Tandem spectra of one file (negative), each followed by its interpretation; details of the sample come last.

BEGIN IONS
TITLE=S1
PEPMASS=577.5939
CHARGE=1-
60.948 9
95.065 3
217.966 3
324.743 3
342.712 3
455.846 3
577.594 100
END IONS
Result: Reads as inorganic or metal-containing ion. tR 815 s.

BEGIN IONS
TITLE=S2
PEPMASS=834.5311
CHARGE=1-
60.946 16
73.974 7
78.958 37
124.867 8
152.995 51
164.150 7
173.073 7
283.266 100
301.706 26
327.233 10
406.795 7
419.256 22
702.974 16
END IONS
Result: Tentative composition C46H77NO10P-. A better scan would help confirm this. tR 818 s.

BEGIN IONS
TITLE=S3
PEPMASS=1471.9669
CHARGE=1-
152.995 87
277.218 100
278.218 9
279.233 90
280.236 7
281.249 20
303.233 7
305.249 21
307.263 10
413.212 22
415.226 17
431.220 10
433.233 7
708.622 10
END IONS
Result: Tentative composition C83H141O17P2-. Class: Glycerophospholipids. tR 820 s.
Peaks: m/z 277.218 C18H29O2-; m/z 279.233 C18H31O2-; m/z 281.249 C18H33O2-; m/z 305.249 C20H33O2-; m/z 413.212 C21H34O6P-; m/z 415.226 C21H36O6P-

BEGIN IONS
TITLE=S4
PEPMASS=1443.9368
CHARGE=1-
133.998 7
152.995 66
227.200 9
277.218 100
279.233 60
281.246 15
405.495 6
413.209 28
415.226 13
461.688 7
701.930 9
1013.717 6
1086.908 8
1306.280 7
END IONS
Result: Ion C81H137O17P2-, likely [M-H]- of C81H138O17P2; structure open. Class: Glycerophospholipids. tR 823 s.
Peaks: m/z 277.218 C18H29O2-; m/z 279.233 C18H31O2-

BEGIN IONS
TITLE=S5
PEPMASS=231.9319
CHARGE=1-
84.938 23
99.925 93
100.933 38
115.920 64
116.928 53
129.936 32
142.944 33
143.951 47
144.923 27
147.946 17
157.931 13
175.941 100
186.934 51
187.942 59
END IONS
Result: Reads as inorganic or metal-containing ion. tR 826 s.

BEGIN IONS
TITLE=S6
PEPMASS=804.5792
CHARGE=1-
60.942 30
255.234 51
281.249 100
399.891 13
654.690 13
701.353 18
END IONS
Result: Probably PC 34:1, C42H82NO8P, as [M+HCOO]-. A better scan would help confirm this. tR 828 s.
Peaks: m/z 255.234 C16H31O2-; m/z 281.249 C18H33O2-

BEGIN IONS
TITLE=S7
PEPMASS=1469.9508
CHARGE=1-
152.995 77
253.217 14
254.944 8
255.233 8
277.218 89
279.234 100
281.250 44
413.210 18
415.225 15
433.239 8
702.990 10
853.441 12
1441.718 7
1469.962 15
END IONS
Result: A weak lead: CL 72:8, C81H142O17P2, [M+Na-2H]-. Another ion of the same compound would help confirm this. tR 831 s.
Peaks: m/z 253.217 C14H30NaO2-; m/z 277.218 C18H29O2-; m/z 279.234 C18H31O2-; m/z 281.250 C18H33O2-; m/z 413.210 C19H35NaO6P-; m/z 415.225 C19H37NaO6P-; m/z 1469.962 precursor

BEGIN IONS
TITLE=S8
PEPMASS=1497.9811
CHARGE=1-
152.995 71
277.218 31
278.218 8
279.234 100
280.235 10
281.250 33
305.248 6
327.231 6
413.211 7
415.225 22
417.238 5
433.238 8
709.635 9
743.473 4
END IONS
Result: Tentative composition C85H143O17P2-. tR 832 s.
Peaks: m/z 277.218 C18H29O2-; m/z 279.234 C18H31O2-; m/z 281.250 C18H33O2-; m/z 327.231 C15H36O5P-; m/z 413.211 C21H34O6P-; m/z 433.238 C21H38O7P-

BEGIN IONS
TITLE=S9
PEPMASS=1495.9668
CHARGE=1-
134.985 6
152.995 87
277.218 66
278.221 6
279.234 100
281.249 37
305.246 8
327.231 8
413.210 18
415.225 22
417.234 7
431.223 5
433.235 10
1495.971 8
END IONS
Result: Tentative composition C85H141O17P2-. tR 832 s.

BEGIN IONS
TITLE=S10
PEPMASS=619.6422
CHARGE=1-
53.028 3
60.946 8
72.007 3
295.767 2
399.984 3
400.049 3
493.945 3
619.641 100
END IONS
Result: Reads as inorganic or metal-containing ion. tR 839 s.

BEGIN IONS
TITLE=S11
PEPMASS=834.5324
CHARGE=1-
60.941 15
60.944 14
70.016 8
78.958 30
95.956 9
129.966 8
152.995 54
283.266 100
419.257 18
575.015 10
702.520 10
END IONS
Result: Tentative composition C46H77NO10P-. A better scan would help confirm this. tR 841 s.

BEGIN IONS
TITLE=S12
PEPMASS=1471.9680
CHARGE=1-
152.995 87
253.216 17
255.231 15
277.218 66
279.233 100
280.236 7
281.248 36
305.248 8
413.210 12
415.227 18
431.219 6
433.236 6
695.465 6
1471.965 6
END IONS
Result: Tentative composition C83H141O17P2-. Class: Glycerophospholipids. tR 842 s.
Peaks: m/z 277.218 C18H29O2-; m/z 279.233 C18H31O2-; m/z 413.210 C21H34O6P-; m/z 415.227 C21H36O6P-; m/z 1471.965 precursor

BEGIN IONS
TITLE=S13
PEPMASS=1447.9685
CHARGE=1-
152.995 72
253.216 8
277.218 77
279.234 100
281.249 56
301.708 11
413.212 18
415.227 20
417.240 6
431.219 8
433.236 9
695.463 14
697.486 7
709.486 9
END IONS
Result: Ion C81H141O17P2-, likely [M-H]- of C81H142O17P2; structure open. tR 843 s.
Peaks: m/z 277.218 C18H29O2-; m/z 279.234 C18H31O2-; m/z 281.249 C18H33O2-; m/z 413.212 C21H34O6P-; m/z 415.227 C21H36O6P-

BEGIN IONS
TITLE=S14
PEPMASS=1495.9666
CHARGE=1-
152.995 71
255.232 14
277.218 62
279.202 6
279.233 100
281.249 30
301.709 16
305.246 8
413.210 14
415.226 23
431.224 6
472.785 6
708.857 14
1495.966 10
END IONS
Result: Tentative composition C83H142NaO17P2-. Another ion of the same compound would help confirm this. tR 843 s.
Peaks: m/z 277.218 C18H29O2-; m/z 279.233 C18H31O2-; m/z 281.249 C18H33O2-; m/z 431.224 C28H31O4-; m/z 1495.966 precursor

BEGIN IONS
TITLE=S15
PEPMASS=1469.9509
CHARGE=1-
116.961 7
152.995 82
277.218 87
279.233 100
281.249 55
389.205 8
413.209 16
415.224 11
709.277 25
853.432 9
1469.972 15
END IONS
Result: A weak lead: CL 72:8, C81H142O17P2, [M+Na-2H]-. Another ion of the same compound would help confirm this. tR 843 s.
Peaks: m/z 277.218 C18H29O2-; m/z 279.233 C18H31O2-; m/z 281.249 C18H33O2-; m/z 413.209 C19H35NaO6P-; m/z 415.224 C19H37NaO6P-

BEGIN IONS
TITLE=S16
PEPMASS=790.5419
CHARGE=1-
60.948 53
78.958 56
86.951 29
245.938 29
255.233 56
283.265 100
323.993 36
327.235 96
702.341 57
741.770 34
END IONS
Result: Ion C45H77NO8P-, likely [M-H]- of C45H78NO8P; structure open. tR 846 s.

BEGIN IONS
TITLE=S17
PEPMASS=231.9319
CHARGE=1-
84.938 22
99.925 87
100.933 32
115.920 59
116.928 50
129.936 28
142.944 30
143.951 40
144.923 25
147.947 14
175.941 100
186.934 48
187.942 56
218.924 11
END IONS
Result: Reads as inorganic or metal-containing ion. tR 847 s.

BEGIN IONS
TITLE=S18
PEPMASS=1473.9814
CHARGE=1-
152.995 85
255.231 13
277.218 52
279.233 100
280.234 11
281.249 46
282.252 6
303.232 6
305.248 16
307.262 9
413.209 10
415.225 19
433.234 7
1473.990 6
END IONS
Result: Ion C83H143O17P2-, likely [M-H]- of C83H144O17P2; structure open. tR 852 s.
Peaks: m/z 277.218 C18H29O2-; m/z 279.233 C18H31O2-; m/z 281.249 C18H33O2-; m/z 1473.990 precursor

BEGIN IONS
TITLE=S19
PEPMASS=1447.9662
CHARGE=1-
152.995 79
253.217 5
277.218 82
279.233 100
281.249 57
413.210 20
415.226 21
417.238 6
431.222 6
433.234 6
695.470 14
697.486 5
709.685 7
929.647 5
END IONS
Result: Ion C81H141O17P2-, likely [M-H]- of C81H142O17P2; structure open. tR 854 s.
Peaks: m/z 277.218 C18H29O2-; m/z 279.233 C18H31O2-; m/z 281.249 C18H33O2-; m/z 413.210 C21H34O6P-; m/z 415.226 C21H36O6P-; m/z 431.222 C21H36O7P-

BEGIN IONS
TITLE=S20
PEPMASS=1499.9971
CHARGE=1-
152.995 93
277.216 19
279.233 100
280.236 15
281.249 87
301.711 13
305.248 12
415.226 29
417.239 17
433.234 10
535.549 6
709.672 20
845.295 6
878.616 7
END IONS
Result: Tentative composition C85H145O17P2-. tR 854 s.
Peaks: m/z 279.233 C18H31O2-; m/z 281.249 C18H33O2-; m/z 415.226 C21H36O6P-

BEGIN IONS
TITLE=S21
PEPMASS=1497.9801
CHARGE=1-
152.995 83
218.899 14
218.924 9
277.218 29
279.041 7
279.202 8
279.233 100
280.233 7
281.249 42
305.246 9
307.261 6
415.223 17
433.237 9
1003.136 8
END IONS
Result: Tentative composition C83H144NaO17P2-. Another ion of the same compound would help confirm this. tR 854 s.
Peaks: m/z 218.924 C3H2NaO6P2-; m/z 277.218 C18H29O2-; m/z 279.233 C18H31O2-; m/z 281.249 C18H33O2-

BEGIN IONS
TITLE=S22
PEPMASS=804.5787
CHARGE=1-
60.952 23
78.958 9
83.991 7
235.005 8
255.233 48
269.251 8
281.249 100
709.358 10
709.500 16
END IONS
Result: Probably PC 34:1, C42H82NO8P, as [M+HCOO]-. tR 855 s.
Peaks: m/z 269.251 C17H33O2-; m/z 281.249 C18H33O2-

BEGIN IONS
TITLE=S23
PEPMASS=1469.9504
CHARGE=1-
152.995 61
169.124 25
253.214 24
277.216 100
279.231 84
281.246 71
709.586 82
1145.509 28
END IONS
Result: Tentative composition C81H140NaO17P2-. Another ion of the same compound would help confirm this. tR 855 s.

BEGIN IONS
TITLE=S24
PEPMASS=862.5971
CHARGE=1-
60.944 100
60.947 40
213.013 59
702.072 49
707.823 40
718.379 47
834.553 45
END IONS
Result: Tentative composition C49H85NO9P-. The spectrum may be mixed. tR 861 s.

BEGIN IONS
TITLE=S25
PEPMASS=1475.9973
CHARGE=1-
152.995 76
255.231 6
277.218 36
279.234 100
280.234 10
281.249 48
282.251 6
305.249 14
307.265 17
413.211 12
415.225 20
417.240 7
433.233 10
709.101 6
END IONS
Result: Ion C83H145O17P2-, likely [M-H]- of C83H146O17P2; structure open. Class: Glycerophospholipids. tR 863 s.
Peaks: m/z 277.218 C18H29O2-; m/z 279.234 C18H31O2-; m/z 281.249 C18H33O2-; m/z 305.249 C20H33O2-; m/z 307.265 C20H35O2-; m/z 413.211 C21H34O6P-

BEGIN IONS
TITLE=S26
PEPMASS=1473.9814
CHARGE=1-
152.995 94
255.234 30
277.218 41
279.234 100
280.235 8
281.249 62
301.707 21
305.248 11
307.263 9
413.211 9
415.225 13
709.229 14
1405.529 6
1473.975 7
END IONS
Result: Tentative composition C83H143O17P2-. tR 863 s.
Peaks: m/z 255.234 C16H31O2-; m/z 277.218 C18H29O2-; m/z 279.234 C18H31O2-; m/z 281.249 C18H33O2-; m/z 413.211 C21H34O6P-; m/z 1473.975 precursor

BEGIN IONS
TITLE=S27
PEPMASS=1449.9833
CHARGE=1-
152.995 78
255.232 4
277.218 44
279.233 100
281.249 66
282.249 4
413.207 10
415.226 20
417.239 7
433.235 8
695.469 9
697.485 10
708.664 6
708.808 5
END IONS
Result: Ion C81H143O17P2-, likely [M-H]- of C81H144O17P2; structure open. tR 864 s.
Peaks: m/z 277.218 C18H29O2-; m/z 279.233 C18H31O2-; m/z 281.249 C18H33O2-; m/z 415.226 C21H36O6P-

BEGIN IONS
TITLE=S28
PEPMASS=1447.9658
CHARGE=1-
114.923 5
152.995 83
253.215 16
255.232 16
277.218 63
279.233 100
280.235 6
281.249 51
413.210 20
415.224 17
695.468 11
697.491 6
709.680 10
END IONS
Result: Ion C81H141O17P2-, likely [M-H]- of C81H142O17P2; structure open. tR 864 s.
Peaks: m/z 277.218 C18H29O2-; m/z 279.233 C18H31O2-; m/z 281.249 C18H33O2-; m/z 413.210 C21H34O6P-

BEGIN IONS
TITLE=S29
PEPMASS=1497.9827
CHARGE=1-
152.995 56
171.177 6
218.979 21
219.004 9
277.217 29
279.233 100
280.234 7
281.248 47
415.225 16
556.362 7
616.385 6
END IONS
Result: Tentative composition C83H144NaO17P2-. Another ion of the same compound would help confirm this. tR 865 s.
Peaks: m/z 171.177 C11H23O-; m/z 219.004 C5H9NaO6P-; m/z 277.217 C16H30NaO2-; m/z 279.233 C18H31O2-; m/z 281.248 C16H34NaO2-; m/z 415.225 C19H37NaO6P-

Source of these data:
Organism: Danio rerio
MS platform: Thermo Q Exactive HF-X Orbitrap
Material: muscle
Time: 4 weeks
Method: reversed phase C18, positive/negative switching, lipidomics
Genotype: wild type
Sample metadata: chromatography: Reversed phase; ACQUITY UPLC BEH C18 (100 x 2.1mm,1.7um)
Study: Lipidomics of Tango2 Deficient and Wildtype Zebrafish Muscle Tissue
